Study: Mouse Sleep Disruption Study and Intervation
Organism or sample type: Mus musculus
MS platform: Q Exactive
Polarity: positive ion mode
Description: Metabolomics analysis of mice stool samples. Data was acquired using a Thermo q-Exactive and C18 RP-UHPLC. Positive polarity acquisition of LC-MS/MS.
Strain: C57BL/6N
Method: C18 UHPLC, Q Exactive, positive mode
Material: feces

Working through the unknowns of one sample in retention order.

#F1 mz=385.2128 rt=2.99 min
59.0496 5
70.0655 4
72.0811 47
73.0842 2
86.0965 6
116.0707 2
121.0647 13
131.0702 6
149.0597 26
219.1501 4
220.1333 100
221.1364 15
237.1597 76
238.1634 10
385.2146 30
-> Ion formula C22H29N2O4+; adduct and structure open. A better scan would help confirm this.
Annotated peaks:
- m/z 385.2146 C22H29N2O4+ (precursor)
- m/z 237.1597 C13H21N2O2+
- m/z 220.1333 C13H18NO2+
- m/z 219.1501 C13H19N2O+
- m/z 149.0597 C9H9O2+
- m/z 131.0702 C6H11O3+
- m/z 121.0647 C8H9O+
- m/z 86.0965 C5H12N+
- m/z 72.0811 C4H10N+
- m/z 59.0496 C3H7O+

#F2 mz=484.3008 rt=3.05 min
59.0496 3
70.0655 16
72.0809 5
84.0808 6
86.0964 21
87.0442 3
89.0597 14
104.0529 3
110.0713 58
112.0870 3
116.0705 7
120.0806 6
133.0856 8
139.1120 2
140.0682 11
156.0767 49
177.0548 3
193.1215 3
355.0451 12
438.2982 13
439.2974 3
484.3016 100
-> Ion C24H42N3O7+, likely [M+H]+ of C24H41N3O7; structure open. Likely class: Carboxylic acids and derivatives. A better scan would help confirm this.
Annotated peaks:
- m/z 484.3016 C24H42N3O7+ (precursor)
- m/z 438.2982 C23H40N3O5+
- m/z 193.1215 C12H17O2+
- m/z 177.0548 C10H9O3+
- m/z 156.0767 C6H10N3O2+
- m/z 139.1120 C9H15O+
- m/z 120.0806 C8H10N+
- m/z 116.0705 C5H10NO2+
- m/z 112.0870 C5H10N3+
- m/z 110.0713 C5H8N3+
- m/z 87.0442 C4H7O2+
- m/z 86.0964 C5H12N+
- m/z 84.0808 C5H10N+
- m/z 72.0809 C4H10N+
- m/z 70.0655 C4H8N+
- m/z 59.0496 C3H7O+

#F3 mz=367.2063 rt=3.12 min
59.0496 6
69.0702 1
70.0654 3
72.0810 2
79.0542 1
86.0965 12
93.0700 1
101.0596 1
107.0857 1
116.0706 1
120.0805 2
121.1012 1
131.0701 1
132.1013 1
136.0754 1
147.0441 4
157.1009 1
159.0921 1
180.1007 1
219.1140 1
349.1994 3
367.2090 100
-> Small ions: 157.1009 C12H13+, 121.1012 C9H13+, 120.0805 C8H10N+, 116.0706 C5H10NO2+, 107.0857 C8H11+, 93.0700 C7H9+, 86.0965 C5H12N+, 79.0542 C6H7+, 72.0810 C4H10N+, 70.0654 C4H8N+, 69.0702 C5H9+, 59.0496 C3H7O+. Possible markers: 86.0965 (leucine or isoleucine immonium), 70.0654 (proline immonium).

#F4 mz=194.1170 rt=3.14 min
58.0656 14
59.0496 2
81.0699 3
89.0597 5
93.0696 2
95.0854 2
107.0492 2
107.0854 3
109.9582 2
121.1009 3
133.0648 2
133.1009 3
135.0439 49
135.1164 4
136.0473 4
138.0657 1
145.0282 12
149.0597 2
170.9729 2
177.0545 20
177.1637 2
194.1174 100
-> Best ion formula, uncertain: C11H16NO2+.
Ranked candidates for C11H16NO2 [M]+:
- (4-carboxyphenyl)methyl-trimethylazanium, C[N+](C)(C)Cc1ccc(C(=O)O)cc1 (16%)
- not listed (84%)
Annotated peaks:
- m/z 194.1174 C11H16NO2+ (precursor)
- m/z 135.1164 C10H15+
- m/z 135.0439 C8H7O2+
- m/z 133.1009 C10H13+
- m/z 121.1009 C9H13+
- m/z 107.0854 C8H11+
- m/z 107.0492 C7H7O+
- m/z 95.0854 C7H11+
- m/z 93.0696 C7H9+
- m/z 81.0699 C6H9+
- m/z 59.0496 C3H7O+
- m/z 58.0656 C3H8N+

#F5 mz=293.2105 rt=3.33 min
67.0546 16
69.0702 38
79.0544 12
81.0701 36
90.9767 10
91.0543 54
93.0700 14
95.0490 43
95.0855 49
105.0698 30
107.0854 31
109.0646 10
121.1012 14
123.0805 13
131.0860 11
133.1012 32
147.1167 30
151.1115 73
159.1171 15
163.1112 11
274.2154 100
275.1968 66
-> Ion formula C18H29O3+; adduct and structure open.
Annotated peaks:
- m/z 163.1112 C11H15O+
- m/z 159.1171 C12H15+
- m/z 151.1115 C10H15O+
- m/z 147.1167 C11H15+
- m/z 133.1012 C10H13+
- m/z 131.0860 C10H11+
- m/z 123.0805 C8H11O+
- m/z 121.1012 C9H13+
- m/z 109.0646 C7H9O+
- m/z 107.0854 C8H11+
- m/z 105.0698 C8H9+
- m/z 95.0855 C7H11+
- m/z 95.0490 C6H7O+
- m/z 93.0700 C7H9+
- m/z 91.0543 C7H7+
- m/z 81.0701 C6H9+
- m/z 79.0544 C6H7+
- m/z 69.0702 C5H9+
- m/z 67.0546 C5H7+

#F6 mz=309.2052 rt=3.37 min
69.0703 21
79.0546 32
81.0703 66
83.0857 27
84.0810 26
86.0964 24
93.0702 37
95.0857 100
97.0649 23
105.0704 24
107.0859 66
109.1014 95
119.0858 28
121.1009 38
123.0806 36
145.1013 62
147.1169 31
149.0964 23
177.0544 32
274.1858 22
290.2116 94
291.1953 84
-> Neutral losses: H2O to 291.1953. Small ions: 149.0964 C10H13O+, 147.1169 C11H15+, 145.1013 C11H13+, 121.1009 C9H13+, 119.0858 C9H11+, 109.1014 C8H13+, 107.0859 C8H11+, 105.0704 C8H9+, 95.0857 C7H11+, 93.0702 C7H9+, 86.0964 C5H12N+, 84.0810 C5H10N+, 83.0857 C6H11+, 81.0703 C6H9+, 79.0546 C6H7+, 69.0703 C5H9+. Possible markers: 86.0964 (leucine or isoleucine immonium), 84.0810 (lysine or pipecolate immonium).

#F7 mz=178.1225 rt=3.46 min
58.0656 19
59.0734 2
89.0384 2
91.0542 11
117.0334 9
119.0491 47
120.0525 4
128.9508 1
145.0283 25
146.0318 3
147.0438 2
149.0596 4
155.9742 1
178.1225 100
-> Ion C11H16NO+, likely [M]+ of C11H16NO; structure open. A better scan would help confirm this.
Ranked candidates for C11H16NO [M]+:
- (3-formylphenyl)methyl-trimethylazanium, C[N+](C)(C)Cc1cccc(C=O)c1 (23%)
- trimethyl(phenacyl)azanium, C[N+](C)(C)CC(=O)c1ccccc1 (13%)
- (2-formylphenyl)methyl-trimethylazanium, C[N+](C)(C)Cc1ccccc1C=O (8%)
- (4-formylphenyl)methyl-trimethylazanium, C[N+](C)(C)Cc1ccc(C=O)cc1 (3%)
- not listed (53%)
Annotated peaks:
- m/z 178.1225 C11H16NO+ (precursor)
- m/z 119.0491 C8H7O+
- m/z 91.0542 C7H7+
- m/z 89.0384 C7H5+
- m/z 58.0656 C3H8N+

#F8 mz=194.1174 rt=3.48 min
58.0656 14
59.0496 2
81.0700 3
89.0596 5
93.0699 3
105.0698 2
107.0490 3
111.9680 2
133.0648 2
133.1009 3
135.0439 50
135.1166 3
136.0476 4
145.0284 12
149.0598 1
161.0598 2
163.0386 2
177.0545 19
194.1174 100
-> Best ion formula, uncertain: C11H16NO2+.
Ranked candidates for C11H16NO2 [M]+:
- (4-carboxyphenyl)methyl-trimethylazanium, C[N+](C)(C)Cc1ccc(C(=O)O)cc1 (16%)
- not listed (84%)
Annotated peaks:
- m/z 194.1174 C11H16NO2+ (precursor)
- m/z 135.1166 C10H15+
- m/z 135.0439 C8H7O2+
- m/z 133.1009 C10H13+
- m/z 107.0490 C7H7O+
- m/z 93.0699 C7H9+
- m/z 81.0700 C6H9+
- m/z 58.0656 C3H8N+

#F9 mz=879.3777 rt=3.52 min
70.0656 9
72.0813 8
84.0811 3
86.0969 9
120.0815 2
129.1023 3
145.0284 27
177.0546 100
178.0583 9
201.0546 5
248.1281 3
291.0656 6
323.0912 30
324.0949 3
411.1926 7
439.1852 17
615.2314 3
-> Best ion formula, uncertain: C48H55N4O12+. A better scan would help confirm this.
Annotated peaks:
- m/z 439.1852 C24H27N2O6+
- m/z 411.1926 C23H27N2O5+
- m/z 201.0546 C12H9O3+
- m/z 177.0546 C10H9O3+
- m/z 145.0284 C9H5O2+
- m/z 86.0969 C5H12N+
- m/z 72.0813 C4H10N+
- m/z 70.0656 C4H8N+

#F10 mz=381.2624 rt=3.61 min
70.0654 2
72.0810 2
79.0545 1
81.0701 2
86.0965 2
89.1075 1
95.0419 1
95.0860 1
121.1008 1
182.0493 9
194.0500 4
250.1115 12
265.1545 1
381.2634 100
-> Small ions: 121.1008 C9H13+, 95.0860 C7H11+, 89.1075 C4H13N2+, 86.0965 C5H12N+, 81.0701 C6H9+, 79.0545 C6H7+, 72.0810 C4H10N+, 70.0654 C4H8N+. Possible markers: 86.0965 (leucine or isoleucine immonium), 70.0654 (proline immonium).

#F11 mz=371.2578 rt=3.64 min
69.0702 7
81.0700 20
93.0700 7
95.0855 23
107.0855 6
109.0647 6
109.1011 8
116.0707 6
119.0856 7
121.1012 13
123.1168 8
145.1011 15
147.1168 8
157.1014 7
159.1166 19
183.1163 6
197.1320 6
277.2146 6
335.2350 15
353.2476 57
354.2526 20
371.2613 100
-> Neutral losses: H2O to 353.2476. Small ions: 159.1166 C12H15+, 157.1014 C12H13+, 147.1168 C11H15+, 145.1011 C11H13+, 123.1168 C9H15+, 121.1012 C9H13+, 119.0856 C9H11+, 116.0707 C5H10NO2+, 109.1011 C8H13+, 107.0855 C8H11+, 95.0855 C7H11+, 93.0700 C7H9+, 81.0700 C6H9+, 69.0702 C5H9+.

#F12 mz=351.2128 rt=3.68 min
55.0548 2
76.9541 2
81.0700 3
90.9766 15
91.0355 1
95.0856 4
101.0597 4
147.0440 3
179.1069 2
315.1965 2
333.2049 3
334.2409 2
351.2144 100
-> Best ion formula, uncertain: C18H32NaO5+. A better scan would help confirm this.

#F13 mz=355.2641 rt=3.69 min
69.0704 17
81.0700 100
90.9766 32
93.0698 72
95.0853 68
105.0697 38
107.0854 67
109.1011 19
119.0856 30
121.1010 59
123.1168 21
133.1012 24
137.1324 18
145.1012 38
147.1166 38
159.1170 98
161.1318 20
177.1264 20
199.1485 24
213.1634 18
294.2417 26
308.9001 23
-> Small ions: 161.1318 C12H17+, 159.1170 C12H15+, 147.1166 C11H15+, 145.1012 C11H13+, 137.1324 C10H17+, 133.1012 C10H13+, 123.1168 C9H15+, 121.1010 C9H13+, 119.0856 C9H11+, 109.1011 C8H13+, 107.0854 C8H11+, 105.0697 C8H9+, 95.0853 C7H11+, 93.0698 C7H9+, 81.0700 C6H9+, 69.0704 C5H9+.

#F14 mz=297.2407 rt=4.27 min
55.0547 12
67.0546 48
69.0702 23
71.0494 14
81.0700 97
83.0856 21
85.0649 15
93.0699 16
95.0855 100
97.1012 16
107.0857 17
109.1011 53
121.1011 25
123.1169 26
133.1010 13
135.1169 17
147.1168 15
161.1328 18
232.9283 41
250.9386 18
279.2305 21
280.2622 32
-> A weak lead: FA 18:1;O2, C18H34O4, [M+H-H2O]+.
Annotated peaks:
- m/z 279.2305 C18H31O2+
- m/z 161.1328 C12H17+
- m/z 147.1168 C11H15+
- m/z 135.1169 C10H15+
- m/z 133.1010 C10H13+
- m/z 123.1169 C9H15+
- m/z 121.1011 C9H13+
- m/z 109.1011 C8H13+
- m/z 107.0857 C8H11+
- m/z 97.1012 C7H13+
- m/z 95.0855 C7H11+
- m/z 93.0699 C7H9+
- m/z 85.0649 C5H9O+
- m/z 83.0856 C6H11+
- m/z 81.0700 C6H9+
- m/z 71.0494 C4H7O+
- m/z 69.0702 C5H9+
- m/z 67.0546 C5H7+
- m/z 55.0547 C4H7+

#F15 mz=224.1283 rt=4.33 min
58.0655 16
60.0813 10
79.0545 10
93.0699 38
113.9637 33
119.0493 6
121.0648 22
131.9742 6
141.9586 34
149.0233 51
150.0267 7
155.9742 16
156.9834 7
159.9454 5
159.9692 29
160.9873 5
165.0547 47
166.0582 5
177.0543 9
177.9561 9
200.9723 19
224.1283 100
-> Ion formula C12H18NO3+; adduct and structure open. A better scan would help confirm this.

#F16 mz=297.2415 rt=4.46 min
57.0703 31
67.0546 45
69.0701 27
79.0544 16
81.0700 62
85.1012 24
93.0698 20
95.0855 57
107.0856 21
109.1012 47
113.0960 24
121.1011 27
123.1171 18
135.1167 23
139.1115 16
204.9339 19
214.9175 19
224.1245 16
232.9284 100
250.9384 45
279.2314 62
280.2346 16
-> Ion formula C18H33O3+; adduct and structure open.
Annotated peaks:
- m/z 279.2314 C18H31O2+
- m/z 139.1115 C9H15O+
- m/z 135.1167 C10H15+
- m/z 123.1171 C9H15+
- m/z 121.1011 C9H13+
- m/z 113.0960 C7H13O+
- m/z 109.1012 C8H13+
- m/z 107.0856 C8H11+
- m/z 95.0855 C7H11+
- m/z 93.0698 C7H9+
- m/z 85.1012 C6H13+
- m/z 81.0700 C6H9+
- m/z 79.0544 C6H7+
- m/z 69.0701 C5H9+
- m/z 67.0546 C5H7+
- m/z 57.0703 C4H9+

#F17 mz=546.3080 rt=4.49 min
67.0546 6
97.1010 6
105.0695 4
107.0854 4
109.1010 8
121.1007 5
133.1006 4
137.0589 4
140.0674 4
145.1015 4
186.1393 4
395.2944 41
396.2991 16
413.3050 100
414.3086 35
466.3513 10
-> Ion formula C27H48NO8S+; adduct and structure open. A better scan would help confirm this.

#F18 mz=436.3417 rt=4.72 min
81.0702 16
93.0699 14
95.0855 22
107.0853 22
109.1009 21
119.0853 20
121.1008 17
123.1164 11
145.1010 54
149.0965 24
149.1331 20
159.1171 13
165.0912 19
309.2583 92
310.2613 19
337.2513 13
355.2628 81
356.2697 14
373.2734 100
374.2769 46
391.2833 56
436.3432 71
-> Ion C26H46NO4+, likely [M+NH4]+ of C26H42O4; structure open. Likely class: Steroids and steroid derivatives.
Ranked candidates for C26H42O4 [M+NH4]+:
- CCOC(=O)CCC(C)C1CCC2C3CCC4CC(O)CCC4(C)C3CC(=O)C12C (in silico) (13%)
- COC(=O)CCC(C)C1CCC2C3CCC4CC(OC)CCC4(C)C3CC(=O)C12C (6%)
- not listed (81%)
Annotated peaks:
- m/z 436.3432 C26H46NO4+ (precursor)
- m/z 391.2833 C24H39O4+
- m/z 373.2734 C24H37O3+
- m/z 356.2697 C24H36O2+•
- m/z 355.2628 C24H35O2+
- m/z 337.2513 C24H33O+
- m/z 309.2583 C23H33+
- m/z 165.0912 C10H13O2+
- m/z 159.1171 C12H15+
- m/z 149.1331 C11H17+
- m/z 149.0965 C10H13O+
- m/z 145.1010 C11H13+
- m/z 123.1164 C9H15+
- m/z 121.1008 C9H13+
- m/z 119.0853 C9H11+
- m/z 109.1009 C8H13+
- m/z 107.0853 C8H11+
- m/z 95.0855 C7H11+
- m/z 93.0699 C7H9+
- m/z 81.0702 C6H9+

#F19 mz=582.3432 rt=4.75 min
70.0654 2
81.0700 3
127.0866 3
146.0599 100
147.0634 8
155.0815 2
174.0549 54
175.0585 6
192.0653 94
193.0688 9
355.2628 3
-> Best ion formula, uncertain: C34H48NO7+.
Annotated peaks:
- m/z 192.0653 C10H10NO3+
- m/z 174.0549 C10H8NO2+
- m/z 146.0599 C9H8NO+

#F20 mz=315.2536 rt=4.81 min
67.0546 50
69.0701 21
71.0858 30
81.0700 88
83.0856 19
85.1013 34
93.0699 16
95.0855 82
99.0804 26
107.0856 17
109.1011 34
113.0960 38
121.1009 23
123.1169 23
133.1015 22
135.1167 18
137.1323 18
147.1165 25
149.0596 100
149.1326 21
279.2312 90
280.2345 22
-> Ion formula C18H35O4+; adduct and structure open.
Annotated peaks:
- m/z 279.2312 C18H31O2+
- m/z 149.1326 C11H17+
- m/z 147.1165 C11H15+
- m/z 137.1323 C10H17+
- m/z 135.1167 C10H15+
- m/z 133.1015 C10H13+
- m/z 123.1169 C9H15+
- m/z 121.1009 C9H13+
- m/z 113.0960 C7H13O+
- m/z 109.1011 C8H13+
- m/z 107.0856 C8H11+
- m/z 99.0804 C6H11O+
- m/z 95.0855 C7H11+
- m/z 93.0699 C7H9+
- m/z 85.1013 C6H13+
- m/z 83.0856 C6H11+
- m/z 81.0700 C6H9+
- m/z 71.0858 C5H11+
- m/z 69.0701 C5H9+
- m/z 67.0546 C5H7+

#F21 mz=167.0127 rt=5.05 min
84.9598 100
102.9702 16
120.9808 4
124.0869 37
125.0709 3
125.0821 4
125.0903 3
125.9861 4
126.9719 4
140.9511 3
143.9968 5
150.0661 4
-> Likely inorganic or metal-containing ion.
